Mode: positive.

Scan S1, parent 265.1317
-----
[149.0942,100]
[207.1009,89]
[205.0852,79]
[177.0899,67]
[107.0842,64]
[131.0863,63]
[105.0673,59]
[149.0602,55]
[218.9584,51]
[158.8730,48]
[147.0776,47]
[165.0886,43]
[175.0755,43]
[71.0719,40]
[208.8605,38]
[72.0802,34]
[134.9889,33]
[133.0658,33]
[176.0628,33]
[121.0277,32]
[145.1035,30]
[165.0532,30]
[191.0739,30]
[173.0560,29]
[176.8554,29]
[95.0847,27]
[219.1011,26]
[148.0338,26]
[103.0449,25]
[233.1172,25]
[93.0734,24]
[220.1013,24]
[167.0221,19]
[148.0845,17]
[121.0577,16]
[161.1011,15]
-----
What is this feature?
Small ions: 131.0863 C10H11+, 72.0802 C4H10N+. Candidate ion formulas, none certain: C12H17N4O3+, score 0.10. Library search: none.

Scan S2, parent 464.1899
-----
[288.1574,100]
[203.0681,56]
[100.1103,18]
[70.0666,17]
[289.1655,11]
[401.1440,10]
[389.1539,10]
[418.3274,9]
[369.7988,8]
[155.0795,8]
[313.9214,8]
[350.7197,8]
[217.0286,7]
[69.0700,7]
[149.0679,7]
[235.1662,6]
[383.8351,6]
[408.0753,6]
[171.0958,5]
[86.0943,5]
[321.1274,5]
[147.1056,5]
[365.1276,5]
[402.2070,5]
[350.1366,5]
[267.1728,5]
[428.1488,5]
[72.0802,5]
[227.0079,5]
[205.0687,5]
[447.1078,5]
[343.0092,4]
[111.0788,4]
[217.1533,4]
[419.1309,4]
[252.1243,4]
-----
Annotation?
Precursor loses C6H8O6 to 288.1574. Small ions: 69.0700 C5H9+. Formula: undetermined. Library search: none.

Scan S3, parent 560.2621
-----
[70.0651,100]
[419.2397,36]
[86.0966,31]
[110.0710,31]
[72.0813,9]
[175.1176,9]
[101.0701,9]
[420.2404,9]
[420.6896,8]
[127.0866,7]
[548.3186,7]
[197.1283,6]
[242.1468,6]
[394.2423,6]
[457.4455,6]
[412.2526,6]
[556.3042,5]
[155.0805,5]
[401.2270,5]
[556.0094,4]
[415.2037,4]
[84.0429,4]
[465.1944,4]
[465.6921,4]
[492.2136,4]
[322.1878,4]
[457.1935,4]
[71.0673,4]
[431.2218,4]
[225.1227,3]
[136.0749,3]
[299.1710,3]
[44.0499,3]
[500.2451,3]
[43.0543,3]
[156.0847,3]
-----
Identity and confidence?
Precursor loses C2H8NO4P to 419.2397. Small ions: 101.0701 C4H9N2O+, 86.0966 C5H12N+, 72.0813 C4H10N+, 70.0651 C4H8N+. Possible markers: 86.0966 (leucine or isoleucine immonium), 70.0651 (proline immonium). Formula: undetermined. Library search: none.

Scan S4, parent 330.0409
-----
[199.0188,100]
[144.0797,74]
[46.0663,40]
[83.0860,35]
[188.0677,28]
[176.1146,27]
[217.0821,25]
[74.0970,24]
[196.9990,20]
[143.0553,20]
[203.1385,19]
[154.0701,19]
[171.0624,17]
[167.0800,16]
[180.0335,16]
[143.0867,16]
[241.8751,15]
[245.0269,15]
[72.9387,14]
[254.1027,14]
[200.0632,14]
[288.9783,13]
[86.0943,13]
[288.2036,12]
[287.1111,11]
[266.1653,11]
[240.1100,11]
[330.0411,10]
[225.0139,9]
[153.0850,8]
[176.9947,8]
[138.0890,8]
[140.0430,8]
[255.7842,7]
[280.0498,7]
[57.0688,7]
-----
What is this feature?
Small ions: 83.0860 C6H11+, 74.0970 C4H12N+, 57.0688 C4H9+, 46.0663 C2H8N+. Formula: undetermined. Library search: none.

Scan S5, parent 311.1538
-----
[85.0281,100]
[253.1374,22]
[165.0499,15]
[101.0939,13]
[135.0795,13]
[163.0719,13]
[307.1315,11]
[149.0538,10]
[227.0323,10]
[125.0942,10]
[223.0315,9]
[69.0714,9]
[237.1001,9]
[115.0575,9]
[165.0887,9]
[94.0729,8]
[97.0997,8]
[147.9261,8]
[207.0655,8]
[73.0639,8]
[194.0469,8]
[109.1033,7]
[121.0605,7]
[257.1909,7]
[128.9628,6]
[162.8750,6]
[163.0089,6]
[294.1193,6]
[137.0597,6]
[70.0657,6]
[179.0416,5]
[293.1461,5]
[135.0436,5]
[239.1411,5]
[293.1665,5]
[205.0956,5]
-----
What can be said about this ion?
Small ions: 85.0281 C4H5O2+, 70.0657 C4H8N+. Formula: undetermined. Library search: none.

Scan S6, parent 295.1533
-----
[45.0340,100] (C2H5O+)
[89.0593,96] (C4H9O2+)
[55.0553,84] (C4H7+)
[231.1330,47]
[295.1512,40] (C16H23O5+ precursor)
[139.0397,38] (C7H7O3+)
[85.0648,36] (C5H9O+)
[107.0863,35] (C8H11+)
[57.0691,35] (C4H9+)
[218.8663,33]
[43.0187,33] (C2H3O+)
[95.0870,32]
[204.9175,32]
[161.1286,30]
[175.0537,29]
[147.0795,29] (C10H11O+)
[86.1026,29]
[219.1319,28]
[189.8267,27]
[175.1489,27] (C13H19+)
[169.0821,27]
[235.0548,26]
[147.0439,25] (C9H7O2+)
[230.0893,24]
[213.1261,24] (C15H17O+ loss of CH6O4)
[60.0812,23]
[149.1302,23]
[170.9037,23]
[203.1416,23] (C14H19O+ loss of C2H4O4)
[195.1044,22]
[279.1210,22] (C15H19O5+ loss of CH4)
[81.0691,21] (C6H9+)
[109.0635,21] (C7H9O+)
[93.9720,20]
[121.0979,18]
[201.9899,18]
-----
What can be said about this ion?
Ion formula probably C16H23O5+. Estimated probability 0.57.

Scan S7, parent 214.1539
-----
[84.0440,100] (C4H6NO+)
[152.1078,41] (C9H14NO+ loss of CH6N2O)
[86.0967,34] (C5H12N+)
[140.9115,29]
[43.0547,26] (C3H7+)
[118.0646,21] (C8H8N+ loss of C2H12N2O2)
[161.9987,20]
[101.0690,19]
[125.0706,17] (C6H9N2O+ loss of C4H11NO)
[99.0801,15] (C6H11O+)
[77.0380,15] (C6H5+)
[129.0635,14]
[196.0672,10]
[111.9103,9]
[84.9611,8]
[94.0626,7]
[110.0570,7]
[112.0380,6] (C5H6NO2+)
[69.0691,6] (C5H9+)
[155.9785,5]
[55.0012,5]
[91.0551,4] (C7H7+)
[96.0393,4]
[168.0065,4]
[182.8710,4]
[90.9819,3]
-----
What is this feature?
Ion formula probably C10H20N3O2+. Likely class: Carboxylic acids and derivatives. Estimated probability 0.57.

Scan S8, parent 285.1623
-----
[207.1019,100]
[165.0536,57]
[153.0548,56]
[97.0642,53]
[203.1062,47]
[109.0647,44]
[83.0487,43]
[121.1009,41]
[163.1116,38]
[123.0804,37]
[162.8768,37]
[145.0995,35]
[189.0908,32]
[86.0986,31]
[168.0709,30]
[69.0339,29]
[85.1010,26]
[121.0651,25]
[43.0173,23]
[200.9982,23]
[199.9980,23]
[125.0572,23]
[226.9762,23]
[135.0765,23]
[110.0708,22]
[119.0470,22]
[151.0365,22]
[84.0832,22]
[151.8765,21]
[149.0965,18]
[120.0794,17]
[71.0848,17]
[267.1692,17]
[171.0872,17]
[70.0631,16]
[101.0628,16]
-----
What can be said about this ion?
Small ions: 149.0965 C10H13O+, 121.1009 C9H13+, 85.1010 C6H13+, 71.0848 C5H11+, 69.0339 C4H5O+, 43.0173 C2H3O+. Formula: undetermined. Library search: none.

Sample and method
Source: Homo sapiens
MS platform: 6545 Q-TOF LC/MS
Study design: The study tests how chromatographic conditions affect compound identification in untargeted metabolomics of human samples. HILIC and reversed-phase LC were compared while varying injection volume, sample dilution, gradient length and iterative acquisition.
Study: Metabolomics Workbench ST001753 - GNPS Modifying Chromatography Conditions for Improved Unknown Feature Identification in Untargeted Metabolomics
